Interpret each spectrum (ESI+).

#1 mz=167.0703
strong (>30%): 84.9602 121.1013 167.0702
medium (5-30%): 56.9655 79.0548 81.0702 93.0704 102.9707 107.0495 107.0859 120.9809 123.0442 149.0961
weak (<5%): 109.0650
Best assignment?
The ion is C9H11O3+. RT = 206 s

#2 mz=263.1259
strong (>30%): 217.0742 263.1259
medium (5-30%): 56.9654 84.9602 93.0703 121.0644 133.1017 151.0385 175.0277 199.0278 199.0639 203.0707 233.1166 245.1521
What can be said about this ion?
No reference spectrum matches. No confident formula. Mass differences fit CH2O to 233.1166. Fragments with one fitting formula: 133.1017 C10H13+, 93.0703 C7H9+. RT = 210 s

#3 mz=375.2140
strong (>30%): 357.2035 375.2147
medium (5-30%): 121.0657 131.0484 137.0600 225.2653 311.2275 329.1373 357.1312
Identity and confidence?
C20H32NaO5+; most likely C20H32O5 as [M+Na]+. No structure assigned. Likely class: Fatty Acyls. RT = 229 s.
Candidates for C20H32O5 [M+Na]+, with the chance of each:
- Prostaglandin E2, CCCCCC(O)C=CC1C(O)CC(=O)C1CC=CCCCC(=O)O 0.47
- PGI2, CCCCCC(O)C=CC1C(O)CC2OC(=CCCCC(=O)O)CC21 0.09
- PGD2 (LMFA03010004), CCCCCC(O)C=CC1C(=O)CC(O)C1CC=CCCCC(=O)O 0.06
- Prostaglandin H2, CCCCCC(O)C=CC1C2CC(OO2)C1CC=CCCCC(=O)O 0.03
- other 0.35
Peaks:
- 121.0657 C8H9O+
- 131.0484 C9H7O+
- 137.0600 C8H9O2+
- 357.2035 C20H30NaO4+ (H2O lost)
- 375.2147 precursor

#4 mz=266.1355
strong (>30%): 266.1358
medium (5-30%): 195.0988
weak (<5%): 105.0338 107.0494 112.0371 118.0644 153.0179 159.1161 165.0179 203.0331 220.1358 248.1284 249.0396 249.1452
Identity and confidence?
Tentative composition C12H21NNaO4+. Another ion of the same compound would help confirm this. RT = 221 s.
Peaks:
- 105.0338 C7H5O+ (C5H16NNaO3 lost)
- 107.0494 C7H7O+ (C5H14NNaO3 lost)
- 112.0371 C3H7NNaO2+ (C9H14O2 lost)
- 118.0644 C8H8N+ (C4H13NaO4 lost)
- 195.0988 C9H16NaO3+ (C3H5NO lost)
- 266.1358 precursor

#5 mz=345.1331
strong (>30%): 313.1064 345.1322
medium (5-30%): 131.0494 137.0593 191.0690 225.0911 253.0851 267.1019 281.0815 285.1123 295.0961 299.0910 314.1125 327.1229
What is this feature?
The ion is C19H21O6+. This scan alone may not settle the call. RT = 228 s

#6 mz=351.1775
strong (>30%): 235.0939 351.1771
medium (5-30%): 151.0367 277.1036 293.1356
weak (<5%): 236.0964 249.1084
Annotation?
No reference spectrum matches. Ranked ion formulas (unconfirmed): C17H28NaO6+ (69% of fragment height). RT = 217 s

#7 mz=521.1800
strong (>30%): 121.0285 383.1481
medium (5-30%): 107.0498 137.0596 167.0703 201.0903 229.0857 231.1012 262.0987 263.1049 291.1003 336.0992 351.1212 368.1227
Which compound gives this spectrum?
The ion is C29H29O9+. RT = 231 s

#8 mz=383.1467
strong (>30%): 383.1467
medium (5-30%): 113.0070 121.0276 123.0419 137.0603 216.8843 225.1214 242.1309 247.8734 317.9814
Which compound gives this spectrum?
Tentative composition C20H24NaO6+. RT = 215 s.
Candidates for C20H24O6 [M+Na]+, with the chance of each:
- Muricarpone A, COC(CCc1ccc(O)c(O)c1)CC(=O)CCc1ccc(O)c(O)c1 0.10
- other 0.90
Peaks:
- 121.0276 C7H5O2+
- 123.0419 C5H8NaO2+
- 137.0603 C8H9O2+
- 242.1309 C16H18O2+•
- 383.1467 precursor

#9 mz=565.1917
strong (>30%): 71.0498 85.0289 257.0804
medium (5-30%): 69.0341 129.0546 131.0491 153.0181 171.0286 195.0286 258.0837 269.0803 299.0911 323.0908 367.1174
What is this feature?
[M+H]+ of C27H32O13; a weak lead is CC1OC(OCC2OC(Oc3cc(O)c4c(c3)OC(c3ccccc3)CC4=O)C(O)C(O)C2O)C(O)C(O)C1O or something close to it. Likely class: Flavonoids. RT = 220 s.
Candidates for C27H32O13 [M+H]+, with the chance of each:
- CC1OC(OCC2OC(Oc3cc(O)c4c(c3)OC(c3ccccc3)CC4=O)C(O)C(O)C2O)C(O)C(O)C1O 0.33
- Pinocembrin 7-rhamnosylglucoside, CC1OC(OC2C(Oc3cc(O)c4c(c3)OC(c3ccccc3)CC4=O)OC(CO)C(O)C2O)C(O)C(O)C1O 0.11
- other 0.56
Peaks:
- 69.0341 C4H5O+
- 71.0498 C4H7O+
- 85.0289 C4H5O2+
- 129.0546 C6H9O3+
- 131.0491 C9H7O+
- 153.0181 C7H5O4+
- 171.0286 C7H7O5+
- 195.0286 C9H7O5+
- 257.0804 C15H13O4+
- 269.0803 C16H13O4+
- 299.0911 C17H15O5+
- 323.0908 C19H15O5+
- 367.1174 C21H19O6+ (C6H14O7 lost)

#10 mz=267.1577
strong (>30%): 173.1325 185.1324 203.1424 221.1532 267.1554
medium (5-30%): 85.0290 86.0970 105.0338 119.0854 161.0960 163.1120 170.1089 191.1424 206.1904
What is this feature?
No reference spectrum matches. No confident formula. Mass differences fit CH2O2 to 221.1532, CH2O2 + H2O to 203.1424. Fragments with one fitting formula: 173.1325 C13H17+, 163.1120 C11H15O+, 119.0854 C9H11+, 86.0970 C5H12N+, 85.0290 C4H5O2+. RT = 227 s

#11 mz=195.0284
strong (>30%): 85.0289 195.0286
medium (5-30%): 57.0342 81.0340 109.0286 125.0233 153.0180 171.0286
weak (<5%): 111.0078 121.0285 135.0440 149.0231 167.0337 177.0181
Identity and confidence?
C9H7O5+; most likely C9H6O5 as [M+H]+. No structure assigned. RT = 222 s

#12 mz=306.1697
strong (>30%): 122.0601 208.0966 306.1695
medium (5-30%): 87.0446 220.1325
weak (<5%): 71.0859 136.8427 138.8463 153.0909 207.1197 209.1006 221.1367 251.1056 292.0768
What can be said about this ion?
Tentative composition C17H24NO4+. RT = 204 s.
Peaks:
- 71.0859 C5H11+
- 87.0446 C4H7O2+
- 122.0601 C7H8NO+ (C10H16O3 lost)
- 208.0966 C11H14NO3+ (C6H10O lost)
- 306.1695 precursor

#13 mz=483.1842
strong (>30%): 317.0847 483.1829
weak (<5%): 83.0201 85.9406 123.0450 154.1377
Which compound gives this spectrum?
C21H32NaO11+; most likely C21H32O11 as [M+Na]+. No structure assigned. This scan alone may not settle the call. RT = 209 s.
Candidates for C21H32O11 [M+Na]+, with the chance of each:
- C=C(C)C1CC=C(C(=O)OC2OC(COC3OCC(O)C(O)C3O)C(O)C(O)C2O)CC1 0.13
- CC1(C)C2CC=C(C(=O)OC3OC(COC4OCC(O)C(O)C4O)C(O)C(O)C3O)C1C2 0.03
- other 0.84
Peaks:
- 123.0450 C7H7O2+
- 317.0847 C11H18NaO9+ (C10H14O2 lost)
- 483.1829 precursor

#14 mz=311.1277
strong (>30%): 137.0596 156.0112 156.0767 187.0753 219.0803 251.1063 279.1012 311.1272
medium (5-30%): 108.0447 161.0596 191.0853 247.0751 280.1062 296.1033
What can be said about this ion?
The ion is C19H19O4+. This scan alone may not settle the call. RT = 214 s.
Peaks:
- 137.0596 C8H9O2+ (C11H10O2 lost)
- 161.0596 C10H9O2+ (C9H10O2 lost)
- 187.0753 C12H11O2+ (C7H8O2 lost)
- 191.0853 C15H11+ (C4H8O4 lost)
- 219.0803 C16H11O+ (C3H8O3 lost)
- 247.0751 C17H11O2+ (C2H8O2 lost)
- 251.1063 C17H15O2+ (C2H4O2 lost)
- 279.1012 C18H15O3+ (CH4O lost)
- 311.1272 precursor

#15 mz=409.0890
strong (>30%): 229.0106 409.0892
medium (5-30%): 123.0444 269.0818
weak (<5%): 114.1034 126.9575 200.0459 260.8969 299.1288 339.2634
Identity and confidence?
C20H18NaO8+; most likely C20H18O8 as [M+Na]+. No structure assigned. RT = 234 s.
Candidates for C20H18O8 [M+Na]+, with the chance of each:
- Cleomiscosin A, COc1cc(C2Oc3c(OC)cc4ccc(=O)oc4c3OC2CO)ccc1O 0.23
- Cleomiscosin B, COc1cc(C2Oc3c(c(OC)cc4ccc(=O)oc34)OC2CO)ccc1O 0.08
- COc1cc(C2Oc3c(c(CO)cc4ccc(=O)oc34)OC2CO)ccc1O 0.04
- COc1cc(C2Oc3c(CO)cc4ccc(=O)oc4c3OC2CO)ccc1O 0.03
- COc1cc(C2Oc3c(c(OC)cc4ccc(=O)oc34)OC2OC)ccc1O 0.03
- other 0.59
Peaks:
- 123.0444 C7H7O2+
- 229.0106 C10H6NaO5+ (C10H12O3 lost)
- 269.0818 C16H13O4+ (C4H5NaO4 lost)
- 409.0892 precursor

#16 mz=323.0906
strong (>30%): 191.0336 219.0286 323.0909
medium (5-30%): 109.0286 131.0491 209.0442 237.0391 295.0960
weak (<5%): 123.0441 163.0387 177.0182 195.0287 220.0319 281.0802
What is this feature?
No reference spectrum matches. Ranked ion formulas (unconfirmed): C11H19N2O7S+ (86% of fragment height); C19H15O5+ (83% of fragment height). Fragments with one fitting formula: 109.0286 C6H5O2+. RT = 222 s

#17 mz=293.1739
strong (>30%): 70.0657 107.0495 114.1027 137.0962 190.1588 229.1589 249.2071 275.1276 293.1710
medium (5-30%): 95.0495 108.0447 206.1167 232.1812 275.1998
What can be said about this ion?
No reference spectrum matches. No confident formula. Mass differences fit CH2O2 + H2O to 229.1589. Fragments with one fitting formula: 137.0962 C9H13O+, 114.1027 C5H12N3+, 107.0495 C7H7O+, 95.0495 C6H7O+, 70.0657 C4H8N+. Often a marker: 70.0657 (proline immonium); isomers are possible. RT = 230 s

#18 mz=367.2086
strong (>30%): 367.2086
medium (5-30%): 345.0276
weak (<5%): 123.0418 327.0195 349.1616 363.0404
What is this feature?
Tentative composition C18H32NaO6+. This scan alone may not settle the call. RT = 203 s

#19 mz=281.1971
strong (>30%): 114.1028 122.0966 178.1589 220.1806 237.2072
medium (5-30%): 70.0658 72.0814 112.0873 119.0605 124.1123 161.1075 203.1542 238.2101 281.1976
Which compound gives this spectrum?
Tentative composition C14H25N4O2+. RT = 207 s.
Peaks:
- 70.0658 C4H8N+
- 72.0814 C4H10N+
- 112.0873 C5H10N3+ (C9H15NO2 lost)
- 114.1028 C5H12N3+ (C9H13NO2 lost)
- 119.0605 C7H7N2+ (C7H18N2O2 lost)
- 122.0966 C8H12N+ (C6H13N3O2 lost)
- 124.1123 C8H14N+ (C6H11N3O2 lost)
- 161.1075 C10H13N2+ (C4H12N2O2 lost)
- 178.1589 C12H20N+ (C2H5N3O2 lost)
- 203.1542 C13H19N2+ (CH6N2O2 lost)
- 220.1806 C13H22N3+ (CH3NO2 lost)
- 237.2072 C13H25N4+ (CO2 lost)
- 281.1976 precursor

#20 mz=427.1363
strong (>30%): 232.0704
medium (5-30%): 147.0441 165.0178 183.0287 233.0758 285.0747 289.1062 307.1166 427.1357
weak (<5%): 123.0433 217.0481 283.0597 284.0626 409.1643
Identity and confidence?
Tentative composition C21H24NaO8+. RT = 213 s.
Candidates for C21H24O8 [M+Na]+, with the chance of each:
- Nitidanin, COc1cc(C2Oc3cc(C=CCO)cc(OC)c3OC2CO)cc(OC)c1O 0.13
- other 0.87
Peaks:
- 147.0441 C9H7O2+
- 165.0178 C8H5O4+
- 183.0287 C8H7O5+
- 217.0481 C10H10NaO4+
- 232.0704 C11H13NaO4+•
- 285.0747 C14H14NaO5+ (C7H10O3 lost)
- 307.1166 C14H20NaO6+ (C7H4O2 lost)
- 427.1357 precursor

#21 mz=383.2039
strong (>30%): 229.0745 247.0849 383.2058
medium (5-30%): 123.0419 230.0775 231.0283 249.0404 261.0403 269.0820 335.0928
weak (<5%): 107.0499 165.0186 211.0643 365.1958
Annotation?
Tentative composition C18H32NaO7+. Much of the strong signal is not assigned to this ion. RT = 209 s

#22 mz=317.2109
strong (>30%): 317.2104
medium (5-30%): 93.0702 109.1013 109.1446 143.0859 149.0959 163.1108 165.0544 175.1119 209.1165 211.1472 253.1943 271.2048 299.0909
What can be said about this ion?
C20H29O3+; most likely C20H28O3 as [M+H]+. No structure assigned. RT = 230 s.
Candidates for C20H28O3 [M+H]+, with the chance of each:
- C=C1C(=O)C23CCC4C(C)(C(=O)O)CCCC4(C)C2CCC1C3 0.15
- C=C1C(=O)C23CCC1CC2C1(C)CCCC(C)(C(=O)O)C1CC3 0.09
- CC(C)C1=CCC2C(=CCC3C(C)(C(=O)O)CCCC23C)C1=O 0.08
- C=CC1(C)CC2CCC3C(C)(C(=O)O)CCCC3(C)C2=CC1=O 0.08
- CC1=CC23CCC4C(C)(C(=O)O)CCCC4(C)C2CC1C(=O)C3 0.04
- other 0.56
Peaks:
- 93.0702 C7H9+
- 109.1013 C8H13+
- 143.0859 C11H11+ (C9H18O3 lost)
- 149.0959 C10H13O+ (C10H16O2 lost)
- 165.0544 C9H9O3+ (C11H20 lost)
- 175.1119 C12H15O+ (C8H14O2 lost)
- 209.1165 C12H17O3+ (C8H12 lost)
- 317.2104 precursor

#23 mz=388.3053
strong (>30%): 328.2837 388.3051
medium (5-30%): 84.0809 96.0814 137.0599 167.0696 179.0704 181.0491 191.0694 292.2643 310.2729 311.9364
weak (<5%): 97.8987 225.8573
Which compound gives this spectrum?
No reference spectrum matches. No confident formula. Mass differences fit C2H4O2 to 328.2837. Fragments with one fitting formula: 137.0599 C8H9O2+, 96.0814 C6H10N+, 84.0809 C5H10N+. RT = 213 s

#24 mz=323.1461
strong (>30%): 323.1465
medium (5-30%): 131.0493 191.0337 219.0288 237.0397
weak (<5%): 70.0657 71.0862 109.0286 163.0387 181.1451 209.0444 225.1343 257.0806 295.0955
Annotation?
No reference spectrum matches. No confident formula. Fragments with one fitting formula: 109.0286 C6H5O2+, 70.0657 C4H8N+. RT = 220 s

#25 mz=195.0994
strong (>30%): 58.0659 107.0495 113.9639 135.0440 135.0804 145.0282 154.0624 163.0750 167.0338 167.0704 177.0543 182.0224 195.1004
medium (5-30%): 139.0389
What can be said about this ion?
Tentative composition C9H16NaO3+. The call may need more than this one scan. RT = 204 s

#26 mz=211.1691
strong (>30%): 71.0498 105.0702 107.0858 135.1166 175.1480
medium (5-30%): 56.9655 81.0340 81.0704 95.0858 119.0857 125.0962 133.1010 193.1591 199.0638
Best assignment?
C13H23O2+; most likely C13H22O2 as [M+H]+. No structure assigned. RT = 210 s.
Candidates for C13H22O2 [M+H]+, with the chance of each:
- CC(=O)CCC=C(C)CCC(=O)C(C)C (in silico) 0.09
- C=C1CCC(O)C(C)(C)C1CCC(C)=O 0.07
- 4-(4-hydroxy-2,6,6-trimethylcyclohexen-1-yl)butan-2-one, CC(=O)CCC1=C(C)CC(O)CC1(C)C 0.04
- other 0.80
Peaks:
- 71.0498 C4H7O+ (C9H16O lost)
- 81.0340 C5H5O+ (C8H18O lost)
- 81.0704 C6H9+ (C7H14O2 lost)
- 95.0858 C7H11+ (C6H12O2 lost)
- 105.0702 C8H9+ (C5H14O2 lost)
- 107.0858 C8H11+ (C5H12O2 lost)
- 125.0962 C8H13O+ (C5H10O lost)
- 133.1010 C10H13+ (C3H10O2 lost)
- 135.1166 C10H15+ (C3H8O2 lost)
- 175.1480 C13H19+ (2 H2O lost)
- 193.1591 C13H21O+ (H2O lost)

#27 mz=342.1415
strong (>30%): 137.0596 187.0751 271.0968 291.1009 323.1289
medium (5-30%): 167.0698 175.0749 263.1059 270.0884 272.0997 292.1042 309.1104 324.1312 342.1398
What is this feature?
Tentative composition C20H21O5+. What was isolated is the M+1 isotope of that ion. RT = 235 s

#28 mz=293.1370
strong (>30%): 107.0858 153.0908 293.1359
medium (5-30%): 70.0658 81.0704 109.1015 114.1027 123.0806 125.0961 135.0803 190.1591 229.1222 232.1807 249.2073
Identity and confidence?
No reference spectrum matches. No confident formula. Fragments with one fitting formula: 135.0803 C9H11O+, 125.0961 C8H13O+, 123.0806 C8H11O+, 114.1027 C5H12N3+, 109.1015 C8H13+, 107.0858 C8H11+, 81.0704 C6H9+. RT = 216 s

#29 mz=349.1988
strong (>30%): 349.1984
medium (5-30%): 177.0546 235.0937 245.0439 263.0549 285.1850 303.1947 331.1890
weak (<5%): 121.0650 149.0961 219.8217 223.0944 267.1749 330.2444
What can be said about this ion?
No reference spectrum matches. No confident formula. Mass differences fit H2O to 331.1890, CH2O2 to 303.1947. Fragments with one fitting formula: 149.0961 C10H13O+, 121.0650 C8H9O+. RT = 231 s

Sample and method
Mass spectrometer: Q Exactive
Run type: blank
Method: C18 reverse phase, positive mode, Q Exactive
Title: ONR Primary - Stool and Plasma
Keywords: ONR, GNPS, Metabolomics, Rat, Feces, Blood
